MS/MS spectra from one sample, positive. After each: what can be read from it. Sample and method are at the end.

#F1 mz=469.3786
469.3793 100 precursor
287.1745 28 C13H29NaO3P+
104.9713 19 H3NaO3P+
159.9974 7
91.9185 6
Interpretation: Ion C26H55NaO3P+, likely [M+Na]+ of C26H55O3P; structure open. This ion alone may not settle the call. tR 12.5 min.

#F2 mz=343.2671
95.0160 100 C2H7O2S+
325.2559 80 C20H37OS+ (loss of H2O)
77.0056 48 C2H5OS+
95.0857 25 C7H11+
81.0702 25 C6H9+
109.1014 16 C8H13+
343.2666 15 precursor
67.0547 12 C5H7+
83.0859 10 C6H11+
97.1012 10 C7H13+
Interpretation: Ion C20H39O2S+, likely [M+H]+ of C20H38O2S; structure open. tR 10.5 min.
Structure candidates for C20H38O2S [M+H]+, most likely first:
CCCCCC=CCC=CCCCCCCCCS(=O)CCO (in silico) (0.18)
something else (0.82)

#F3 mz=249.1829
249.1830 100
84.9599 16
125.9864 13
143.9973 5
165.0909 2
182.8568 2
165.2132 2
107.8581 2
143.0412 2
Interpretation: Ion formula C14H26NaO2+; adduct and structure open. This ion alone may not settle the call. tR 10.3 min.

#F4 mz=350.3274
151.0967 100 C6H15O4+
89.0599 65
133.0861 11
107.0705 3
71.0861 2
57.0704 2
73.0289 2
Interpretation: Tentatively 2-[2-(2-tridecoxyethoxy)ethoxy]ethanol, CCCCCCCCCCCCCOCCOCCOCCO or a related isomer (C19H40O4, [M+NH4]+). Class: Organooxygen compounds. tR 11.7 min.
Structure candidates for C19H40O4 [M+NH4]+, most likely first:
2-[2-(2-tridecoxyethoxy)ethoxy]ethanol, CCCCCCCCCCCCCOCCOCCOCCO (0.50)
2-[2-(2-tridecan-2-yloxyethoxy)ethoxy]ethanol, CCCCCCCCCCCC(C)OCCOCCOCCO (0.09)
something else (0.41)

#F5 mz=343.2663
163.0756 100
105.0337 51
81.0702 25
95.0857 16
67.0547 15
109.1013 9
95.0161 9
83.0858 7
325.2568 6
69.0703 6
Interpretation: Tentative formulas, best first: C20H39O2S+ (score 0.51, explains 100%). If right, neutral C20H38O2S, [M+H]+. If C20H39O2S+: assigned ions: 325.2568 C20H37OS+, 109.1013 C8H13+, 95.0857 C7H11+, 95.0161 C2H7O2S+, 83.0858 C6H11+, 81.0702 C6H9+, 69.0703 C5H9+, 67.0547 C5H7+. tR 11.2 min.

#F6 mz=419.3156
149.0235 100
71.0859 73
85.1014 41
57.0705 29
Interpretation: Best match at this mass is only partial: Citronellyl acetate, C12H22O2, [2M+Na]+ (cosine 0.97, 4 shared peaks). Tentative formulas, best first: C26H43O4+ (score 0.85, explains 83%). If right, neutral C26H42O4, [M+H]+. If C26H43O4+: peaks explained: 149.0235 C8H5O3+, 85.1014 C6H13+, 71.0859 C5H11+, 57.0705 C4H9+. tR 12.9 min.

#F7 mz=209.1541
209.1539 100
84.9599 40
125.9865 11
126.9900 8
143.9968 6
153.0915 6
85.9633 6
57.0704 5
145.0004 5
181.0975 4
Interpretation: Tentative composition C13H21O2+. This spectrum alone may not be enough to confirm it. tR 10.1 min.

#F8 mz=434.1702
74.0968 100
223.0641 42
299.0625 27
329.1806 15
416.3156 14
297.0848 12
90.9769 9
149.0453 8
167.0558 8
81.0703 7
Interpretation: Likely siloxane background ion. tR 11.3 min.

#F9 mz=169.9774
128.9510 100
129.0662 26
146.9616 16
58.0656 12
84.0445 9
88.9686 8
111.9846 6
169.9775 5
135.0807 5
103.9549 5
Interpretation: Likely inorganic or metal-containing ion. tR 11.5 min.

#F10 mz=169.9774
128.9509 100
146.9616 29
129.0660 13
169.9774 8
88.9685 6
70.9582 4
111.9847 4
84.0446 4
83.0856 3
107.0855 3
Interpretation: Likely inorganic or metal-containing ion. tR 11.1 min.

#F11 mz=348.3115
307.1579 100
229.0018 75
299.2581 43 C18H35O3+ (loss of CH7NO)
263.2372 35 C18H31O+ (loss of CH11NO3)
97.1013 34 C7H13+
281.2479 31 C18H33O2+ (loss of CH9NO2)
81.0701 30 C6H9+
214.9859 28
257.0334 26
245.2269 26 C18H29+
Interpretation: Ion C19H42NO4+, likely [M+NH4]+ of C19H38O4; structure open. Class: Fatty Acyls. tR 11.4 min.
Structure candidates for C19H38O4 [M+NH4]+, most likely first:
10-hydroxy-9-methoxyoctadecanoic acid, CCCCCCCCC(O)C(CCCCCCCC(=O)O)OC (0.10)
9-hydroxy-10-methoxyoctadecanoic acid, CCCCCCCCC(OC)C(O)CCCCCCCC(=O)O (0.06)
something else (0.84)

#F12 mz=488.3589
89.0599 100
133.0861 55
121.0650 47 C8H9O+
359.2071 44 C18H31O7+ from *c1ccc(OCCOCCOCCOCCOCCOCCO)cc1
57.0704 40 C4H9+ from *C(C)(C)C
165.0912 37 C10H13O2+
277.2164 29
471.3325 22 C26H47O7+ (loss of NH3)
233.1906 21 C16H25O+ from *CCOc1ccc(C(C)(C)CC(C)(C)C)cc1
177.1124 16
Interpretation: [M+NH4]+ of C26H46O7, probably CC(C)(C)CC(C)(C)c1ccc(OCCOCCOCCOCCOCCOCCO)cc1. Class: Benzene and substituted derivatives. tR 11.1 min.
Structure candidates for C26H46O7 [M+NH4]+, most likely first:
CC(C)(C)CC(C)(C)c1ccc(OCCOCCOCCOCCOCCOCCO)cc1 (0.78)
something else (0.22)

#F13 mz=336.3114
89.0599 100
151.0967 79 C6H15O4+
90.9768 55
64.9779 34
158.9643 30
133.0860 29
319.2847 28 C18H39O4+ (loss of NH3)
57.0704 28 C4H9+
226.9520 19
71.0859 17 C5H11+
Interpretation: [M+NH4]+ of C18H38O4; probably Triethylene Glycol Monododecyl Ether, CCCCCCCCCCCCOCCOCCOCCO or a near isomer. Class: Organooxygen compounds. tR 11.6 min.
Structure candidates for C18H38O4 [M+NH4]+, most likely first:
Triethylene Glycol Monododecyl Ether, CCCCCCCCCCCCOCCOCCOCCO (0.74)
something else (0.26)

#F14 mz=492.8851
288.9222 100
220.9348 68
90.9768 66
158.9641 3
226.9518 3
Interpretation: Likely inorganic or metal-containing ion. tR 14.0 min.

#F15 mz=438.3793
89.0599 100
239.1492 84 C10H23O6+
133.0861 74
177.1123 8
195.1234 5 C8H19O5+
151.0968 5 C6H15O4+
71.0859 4 C5H11+
57.0704 4
85.1013 2
Interpretation: Ion C23H52NO6+, likely [M+NH4]+ of C23H48O6; structure open. Class: Organooxygen compounds. tR 11.7 min.
Structure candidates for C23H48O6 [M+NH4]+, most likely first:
2-[2-[2-[2-(2-tridecoxyethoxy)ethoxy]ethoxy]ethoxy]ethanol, CCCCCCCCCCCCCOCCOCCOCCOCCOCCO (0.20)
CCCCCCCCCCCC(C)OCCOCCOCCOCCOCCO (in silico) (0.11)
something else (0.69)

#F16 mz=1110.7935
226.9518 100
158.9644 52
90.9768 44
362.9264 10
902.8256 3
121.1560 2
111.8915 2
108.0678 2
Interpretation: Reads as salt cluster ion (C16H12O28F6Na15+). tR 14.0 min.

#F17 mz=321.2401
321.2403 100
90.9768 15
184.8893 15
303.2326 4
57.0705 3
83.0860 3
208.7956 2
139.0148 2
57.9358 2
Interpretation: Not annotated. tR 11.2 min.

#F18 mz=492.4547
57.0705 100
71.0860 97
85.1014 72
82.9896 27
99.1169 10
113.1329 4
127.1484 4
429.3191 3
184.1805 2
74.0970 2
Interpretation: Tentative formulas, best first: C35H58N+ (score 0.21, explains 72%); C30H58N3O2+ (score 0.18, explains 77%). tR 12.1 min.

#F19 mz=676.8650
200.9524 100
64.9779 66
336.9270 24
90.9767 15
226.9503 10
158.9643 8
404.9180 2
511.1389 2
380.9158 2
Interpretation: Likely inorganic or metal-containing ion. tR 13.4 min.

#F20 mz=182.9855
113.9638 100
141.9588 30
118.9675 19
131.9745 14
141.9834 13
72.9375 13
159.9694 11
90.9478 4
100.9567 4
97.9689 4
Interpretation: Likely inorganic or metal-containing ion. tR 9.7 min.

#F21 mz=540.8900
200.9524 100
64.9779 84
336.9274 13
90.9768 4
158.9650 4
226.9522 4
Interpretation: Likely inorganic or metal-containing ion. tR 12.8 min.

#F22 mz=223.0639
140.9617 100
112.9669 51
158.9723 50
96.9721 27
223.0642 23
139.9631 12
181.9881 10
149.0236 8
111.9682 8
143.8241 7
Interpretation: Not annotated. tR 11.3 min.

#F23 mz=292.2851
107.0705 100 C4H11O3+
89.0599 77
57.0705 27 C4H9+
71.0859 27 C5H11+
85.1014 23 C6H13+
275.2585 16 C16H35O3+ (loss of NH3)
59.0497 6 C3H7O+
90.9771 3
134.1411 2
67.9376 2
Interpretation: Tentatively 2-(2-dodecoxyethoxy)ethanol, CCCCCCCCCCCCOCCOCCO or a related isomer (C16H34O3, [M+NH4]+). Class: Organooxygen compounds. tR 11.6 min.
Structure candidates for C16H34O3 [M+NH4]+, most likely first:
2-(2-dodecoxyethoxy)ethanol, CCCCCCCCCCCCOCCOCCO (0.57)
something else (0.43)

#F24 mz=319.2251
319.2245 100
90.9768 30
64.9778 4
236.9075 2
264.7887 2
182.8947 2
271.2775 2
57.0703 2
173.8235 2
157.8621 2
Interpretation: Ion formula C18H32NaO3+; adduct and structure open. This ion alone may not settle the call. tR 11.4 min.

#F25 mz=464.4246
57.0705 100 C4H9+
71.0859 100 C5H11+
85.1014 73 C6H13+
82.9895 49 H4O3P+
99.1167 11 C7H15+
113.1330 8 C8H17+
149.0240 6
127.1484 4
386.9081 2
183.2116 2
Interpretation: Tentative composition C26H59NO3P+. This ion alone may not settle the call. tR 12.4 min.

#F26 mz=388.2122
163.0756 100 C10H11O2+
105.0337 25 C7H5O+
89.0600 20
133.0863 10
184.8892 9
370.3138 9
64.9778 9
252.8760 6
371.2295 3
248.1358 3
Interpretation: Tentative composition C22H30NO5+. tR 11.2 min.

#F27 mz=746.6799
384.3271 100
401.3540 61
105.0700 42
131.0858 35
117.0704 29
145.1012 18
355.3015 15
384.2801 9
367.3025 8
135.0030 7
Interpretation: Tentative formulas, best first: C44H93NO5P+ (score 0.13, explains 81%). tR 12.6 min.

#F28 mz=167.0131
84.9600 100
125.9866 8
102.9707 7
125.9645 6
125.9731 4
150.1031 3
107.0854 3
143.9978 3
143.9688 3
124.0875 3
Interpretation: Likely inorganic or metal-containing ion. tR 11.4 min.

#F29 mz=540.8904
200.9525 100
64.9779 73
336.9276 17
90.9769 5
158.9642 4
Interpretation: Likely inorganic or metal-containing ion. tR 11.7 min.

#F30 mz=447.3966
57.0704 100 C4H9+
71.0859 89 C5H11+
82.9895 65 H4O3P+
85.1014 58 C6H13+
90.9767 21
158.9642 10
107.9669 9
226.9522 7
243.9423 4
99.1171 4
Interpretation: Ion C26H56O3P+, likely [M+H]+ of C26H55O3P; structure open. tR 12.5 min.
Structure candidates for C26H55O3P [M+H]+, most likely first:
ditridecyl hydrogen phosphite, CCCCCCCCCCCCCOP(O)OCCCCCCCCCCCCC (0.30)
bis(11-methyldodecyl) hydrogen phosphite, CC(C)CCCCCCCCCCOP(O)OCCCCCCCCCCC(C)C (0.07)
octyl bis(3,5,5-trimethylhexyl) phosphite, CCCCCCCCOP(OCCC(C)CC(C)(C)C)OCCC(C)CC(C)(C)C (0.04)
decyl dioctyl phosphite, CCCCCCCCCCOP(OCCCCCCCC)OCCCCCCCC (0.04)
CC(C)CCCCCCCOP(OCCCCCC(C)C)OCCCCCC(C)C (in silico) (0.03)
something else (0.52)

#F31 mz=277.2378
89.0599 100
71.0859 41 C5H11+
151.0967 30 C6H15O4+
85.1014 21 C6H13+
57.0705 19 C4H9+
133.0859 17
90.9767 14
107.0704 4
Interpretation: [M+H]+ of C15H32O4; best candidate, uncertain: 2-[2-(2-nonoxyethoxy)ethoxy]ethanol, CCCCCCCCCOCCOCCOCCO. Class: Organooxygen compounds. tR 10.7 min.
Structure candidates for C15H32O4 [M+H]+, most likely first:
2-[2-(2-nonoxyethoxy)ethoxy]ethanol, CCCCCCCCCOCCOCCOCCO (0.64)
something else (0.36)

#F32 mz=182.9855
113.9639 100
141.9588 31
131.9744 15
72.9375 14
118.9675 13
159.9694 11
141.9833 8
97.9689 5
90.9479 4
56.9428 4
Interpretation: Likely inorganic or metal-containing ion. tR 10.6 min.

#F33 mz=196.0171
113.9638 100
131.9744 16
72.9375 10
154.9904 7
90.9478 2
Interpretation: Likely inorganic or metal-containing ion. tR 10.9 min.

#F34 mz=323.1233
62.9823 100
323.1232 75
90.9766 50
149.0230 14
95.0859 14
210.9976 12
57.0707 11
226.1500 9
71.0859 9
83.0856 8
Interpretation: No confident match or formula. tR 10.9 min.

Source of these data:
Acquired on: Q Exactive
Preparation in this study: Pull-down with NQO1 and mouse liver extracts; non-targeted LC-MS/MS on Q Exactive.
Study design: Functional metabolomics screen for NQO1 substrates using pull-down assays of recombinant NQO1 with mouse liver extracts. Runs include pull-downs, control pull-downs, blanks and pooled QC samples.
Run type: pooled QC
Study: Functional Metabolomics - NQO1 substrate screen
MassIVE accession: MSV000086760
